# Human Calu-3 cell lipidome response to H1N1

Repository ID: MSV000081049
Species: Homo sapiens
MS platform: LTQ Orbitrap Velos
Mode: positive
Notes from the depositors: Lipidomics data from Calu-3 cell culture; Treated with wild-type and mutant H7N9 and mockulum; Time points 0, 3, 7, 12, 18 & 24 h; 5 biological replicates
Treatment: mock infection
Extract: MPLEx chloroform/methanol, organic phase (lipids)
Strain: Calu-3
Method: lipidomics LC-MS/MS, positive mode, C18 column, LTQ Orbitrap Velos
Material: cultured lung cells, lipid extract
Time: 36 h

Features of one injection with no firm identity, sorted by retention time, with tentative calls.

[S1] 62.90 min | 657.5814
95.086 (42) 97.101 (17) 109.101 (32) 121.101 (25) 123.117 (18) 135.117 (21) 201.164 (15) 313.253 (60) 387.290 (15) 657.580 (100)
Ion formula probably C43H77O4+.
Peak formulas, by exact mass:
  m/z 657.580 C43H77O4+ (precursor)
  m/z 387.290 C25H39O3+
  m/z 313.253 C22H33O+
  m/z 201.164 C15H21+
  m/z 135.117 C10H15+
  m/z 123.117 C9H15+
  m/z 121.101 C9H13+
  m/z 109.101 C8H13+
  m/z 97.101 C7H13+
  m/z 95.086 C7H11+

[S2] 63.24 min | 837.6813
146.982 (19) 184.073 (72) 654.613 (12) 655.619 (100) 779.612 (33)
Composition C47H95N2NaO6P+; not identified further.
Peak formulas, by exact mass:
  m/z 146.982 C2H5NaO4P+

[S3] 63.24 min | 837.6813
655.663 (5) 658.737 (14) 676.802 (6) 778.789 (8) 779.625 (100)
C47H95N2NaO6P+; most likely C47H95N2O6P as [M+Na]+. No structure assigned. This scan alone may not settle the call.
Peak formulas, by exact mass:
  m/z 779.625 C45H89NaO6P+ (loss of C2H6N2)

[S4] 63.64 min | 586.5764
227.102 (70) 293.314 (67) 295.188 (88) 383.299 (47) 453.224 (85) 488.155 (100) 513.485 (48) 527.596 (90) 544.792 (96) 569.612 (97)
Ion formula probably C36H76NO4+. This scan alone may not settle the call.

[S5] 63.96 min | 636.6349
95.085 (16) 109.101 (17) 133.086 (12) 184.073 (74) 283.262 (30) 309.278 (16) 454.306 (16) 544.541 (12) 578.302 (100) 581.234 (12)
Low-mass fragments fit 133.086 C6H13O3+, 109.101 C8H13+, 95.085 C7H11+.

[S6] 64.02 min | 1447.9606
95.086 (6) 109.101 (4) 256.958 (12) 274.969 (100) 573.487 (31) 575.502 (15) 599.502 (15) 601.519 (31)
Ion formula probably C79H142NaO17P2+.
Peak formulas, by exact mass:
  m/z 274.969 C3H10NaO9P2+
  m/z 256.958 C3H8NaO8P2+
  m/z 109.101 C8H13+
  m/z 95.086 C7H11+

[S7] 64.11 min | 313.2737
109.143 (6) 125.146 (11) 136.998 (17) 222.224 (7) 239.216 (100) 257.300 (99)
Ion formula probably C19H37O3+. This scan alone may not settle the call. Some main peaks are unassigned, so the spectrum may be mixed.

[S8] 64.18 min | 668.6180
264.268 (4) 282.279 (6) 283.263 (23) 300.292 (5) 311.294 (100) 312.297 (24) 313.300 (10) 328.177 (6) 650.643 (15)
Ion formula probably C41H82NO5+.
Peak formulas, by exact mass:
  m/z 311.294 C20H39O2+
  m/z 283.263 C18H35O2+
  m/z 282.279 C18H36NO+
  m/z 264.268 C18H34N+
